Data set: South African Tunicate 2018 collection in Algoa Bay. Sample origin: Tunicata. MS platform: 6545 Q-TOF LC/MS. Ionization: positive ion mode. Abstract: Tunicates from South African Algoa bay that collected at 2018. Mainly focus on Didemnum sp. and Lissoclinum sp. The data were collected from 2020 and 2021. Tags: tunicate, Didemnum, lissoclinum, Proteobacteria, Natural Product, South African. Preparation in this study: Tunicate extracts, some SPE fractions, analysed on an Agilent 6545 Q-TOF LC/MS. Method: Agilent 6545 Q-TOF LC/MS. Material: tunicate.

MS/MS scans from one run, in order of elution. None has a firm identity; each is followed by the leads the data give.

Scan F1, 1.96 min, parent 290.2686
DOMINANT (50-100%): 56.050 [C3H6N+] / 88.076 [C4H10NO+]
MAJOR (15-50%): 55.054 [C4H7+] / 55.933 / 57.069 [C4H9+] / 128.962 / 132.903 / 204.101 / 210.997 / 217.839
MINOR (4-15%): 81.068 / 115.958 / 186.069 / 242.249 [C15H32NO+ loss of CH4O2]
Annotation?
Composition C16H36NO3+; not identified further. Confidence 0.91.
Ranked candidates for C16H32O3 [M+NH4]+: 16-hydroxypalmitic acid, O=C(O)CCCCCCCCCCCCCCCO, p=0.30 | Hexadecanoic acid, 8-hydroxy-, (S)-, CCCCCCCCC(O)CCCCCCC(=O)O, p=0.04 | 9-hydroxyhexadecanoic acid, CCCCCCCC(O)CCCCCCCC(=O)O, p=0.03 | not listed, p=0.63

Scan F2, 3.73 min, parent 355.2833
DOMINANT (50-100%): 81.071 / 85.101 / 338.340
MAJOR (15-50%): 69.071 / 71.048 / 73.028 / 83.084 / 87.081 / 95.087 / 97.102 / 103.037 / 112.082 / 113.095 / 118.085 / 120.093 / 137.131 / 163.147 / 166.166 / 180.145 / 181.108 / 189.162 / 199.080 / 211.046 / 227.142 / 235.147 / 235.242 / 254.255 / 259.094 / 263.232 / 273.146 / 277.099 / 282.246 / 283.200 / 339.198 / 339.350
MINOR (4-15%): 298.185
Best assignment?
Tentative composition C21H39O4+. Much of the strong signal is not assigned to this ion.

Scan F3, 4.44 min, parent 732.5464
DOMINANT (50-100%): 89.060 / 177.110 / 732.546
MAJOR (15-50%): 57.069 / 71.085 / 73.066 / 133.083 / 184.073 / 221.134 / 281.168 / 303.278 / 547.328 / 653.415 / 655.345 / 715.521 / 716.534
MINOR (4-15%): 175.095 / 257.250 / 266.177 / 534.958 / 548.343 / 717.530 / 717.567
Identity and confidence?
Mass differences fit NH3 to 715.521. By mass alone: 89.060 C4H9O2+, 71.085 C5H11+, 57.069 C4H9+.

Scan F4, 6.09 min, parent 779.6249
DOMINANT (50-100%): 184.073 [C5H15NO4P+]
MAJOR (15-50%): 779.624 [C42H88N2O8P+ (precursor)]
MINOR (4-15%): 185.076 / 720.471 / 721.476
TRACE (0-4%): 146.983 / 196.071
Identity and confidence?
Tentatively the lipid PC 34:0 (C42H84NO8P, [M+NH4]+). Confidence 0.63.

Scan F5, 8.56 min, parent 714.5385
DOMINANT (50-100%): 714.539 [C38H78NNaO7P+ (precursor)]
MAJOR (15-50%): 184.073 / 655.467 [C35H69NaO7P+ loss of C3H9N]
MINOR (4-15%): 57.071 / 86.096 [C5H12N+] / 87.043 [C4H7O2+] / 146.982 [C2H5NaO4P+] / 346.719 / 656.470
TRACE (0-4%): 71.085 [C5H11+] / 117.090 / 128.080 / 147.986 / 168.079 / 177.109 / 185.001 / 296.294 [C19H38NO+] / 444.269 / 464.350 / 465.833 / 509.491 [C33H65O3+] / 554.459 / 575.531 / 577.521 [C37H69O4+] / 581.367 / 631.556 / 655.408 / 657.483 [C35H71NaO7P+ loss of C3H7N] / 661.613 / 682.604 / 698.456 / 699.522
Identity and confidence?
Tentative composition C38H78NNaO7P+. Likely class: Glycerophospholipids. Confidence 0.89.

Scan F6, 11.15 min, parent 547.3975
DOMINANT (50-100%): 305.138 [C17H21O5+]
MAJOR (15-50%): 57.070 [C4H9+] / 306.142
MINOR (4-15%): 71.086 [C5H11+] / 89.059 / 193.013 [C9H5O5+] / 210.186 / 307.142 / 490.227
TRACE (0-4%): 211.021
What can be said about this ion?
C33H55O6+; most likely C33H54O6 as [M+H]+. No structure assigned. Confidence 0.94.
Ranked candidates for C33H54O6 [M+H]+: Tris(2-ethylhexyl)trimellitate, CCCCC(CC)COC(=O)c1ccc(C(=O)OCC(CC)CCCC)c(C(=O)OCC(CC)CCCC)c1, p=0.30 | tris(6-methylheptyl) benzene-1,2,4-tricarboxylate, CC(C)CCCCCOC(=O)c1ccc(C(=O)OCCCCCC(C)C)c(C(=O)OCCCCCC(C)C)c1, p=0.12 | trioctyl benzene-1,2,4-tricarboxylate, CCCCCCCCOC(=O)c1ccc(C(=O)OCCCCCCCC)c(C(=O)OCCCCCCCC)c1, p=0.11 | tris(2-ethylhexyl) benzene-1,2,3-tricarboxylate, CCCCC(CC)COC(=O)c1cccc(C(=O)OCC(CC)CCCC)c1C(=O)OCC(CC)CCCC, p=0.04 | tris(6-methylheptyl) benzene-1,2,3-tricarboxylate, CC(C)CCCCCOC(=O)c1cccc(C(=O)OCCCCCC(C)C)c1C(=O)OCCCCCC(C)C, p=0.04 | not listed, p=0.39

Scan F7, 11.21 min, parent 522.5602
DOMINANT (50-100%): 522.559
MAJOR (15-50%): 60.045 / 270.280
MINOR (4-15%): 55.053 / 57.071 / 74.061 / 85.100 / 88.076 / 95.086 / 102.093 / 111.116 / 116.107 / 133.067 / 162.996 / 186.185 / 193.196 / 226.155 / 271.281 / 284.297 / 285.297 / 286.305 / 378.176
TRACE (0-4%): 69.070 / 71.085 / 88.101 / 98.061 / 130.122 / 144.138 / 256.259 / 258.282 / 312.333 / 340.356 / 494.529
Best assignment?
C35H72NO+; most likely C35H71NO as [M+H]+. No structure assigned.

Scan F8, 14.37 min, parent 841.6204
DOMINANT (50-100%): 658.554 / 659.554
MAJOR (15-50%): 86.097 [C5H12N+] / 146.982 [C2H5NaO4P+] / 782.545 [C45H78NNaO6P+ loss of C3H9N] / 783.550 [C45H79NNaO6P+•]
MINOR (4-15%): 98.096 [C6H12N+] / 184.073 / 660.559 / 661.516 / 784.549
TRACE (0-4%): 636.571 / 661.562
Best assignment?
Probably SM 43:6;O2, C48H87N2O6P, as [M+Na]+. Confidence 0.77.

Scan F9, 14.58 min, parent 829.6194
DOMINANT (50-100%): 646.553 / 647.556
MAJOR (15-50%): 86.096 [C5H12N+] / 98.096 [C6H12N+] / 146.983 [C4H4O4P+] / 162.955 / 184.073 / 648.557 / 770.546 [C44H78NNaO6P+ loss of C3H9N]
MINOR (4-15%): 87.100 / 147.065 / 196.072 / 221.080 / 281.052 / 341.021 / 355.063 / 624.574 / 627.530 / 649.509 / 649.555 / 771.559 / 772.280 / 772.541 / 773.486
TRACE (0-4%): 73.045 / 85.102 / 89.060 / 145.102 / 168.075 / 169.099 / 285.281 / 466.342 / 624.527 / 627.574 / 673.681 / 770.676
Best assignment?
Probably SM 42:5;O2, C47H87N2O6P, as [M+Na]+. Confidence 0.74.
